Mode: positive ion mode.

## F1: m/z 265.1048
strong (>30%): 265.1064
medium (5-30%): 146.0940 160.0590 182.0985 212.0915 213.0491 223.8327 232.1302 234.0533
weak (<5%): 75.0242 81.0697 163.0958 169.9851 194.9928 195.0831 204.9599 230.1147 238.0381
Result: Tentative composition C12H18NaO5+. Another ion of the same compound would help confirm this. Retention time: 2.1 min.

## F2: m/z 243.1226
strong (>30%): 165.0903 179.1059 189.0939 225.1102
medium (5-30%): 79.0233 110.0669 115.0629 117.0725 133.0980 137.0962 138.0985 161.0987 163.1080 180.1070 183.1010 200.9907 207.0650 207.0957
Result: Losses from the precursor: C2H4O2 to 183.1010, CH2O2 + H2O to 179.1059. Small ions: 163.1080 C6H15N2O3+, 137.0962 C9H13O+. Retention time: 2.1 min.

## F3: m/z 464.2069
strong (>30%): 139.1120 [C9H15O+] 179.0486 308.0897
medium (5-30%): 76.0225 [C2H6NS+] 95.0497 [C6H7O+] 120.0820 124.0235 [C2H6NO5+] 129.1031 [C6H13N2O+] 130.0486 159.0868 177.0303 [C8H5N2O3+] 214.1301 233.0587 309.0871 310.0902 317.1479 446.1935 462.2686
Result: Tentative composition C19H34N3O8S+. Retention time: 2.1 min.

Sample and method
Organism: Mus musculus
Instrument: maXis
Dataset: CalTech murine model autism study
Tags: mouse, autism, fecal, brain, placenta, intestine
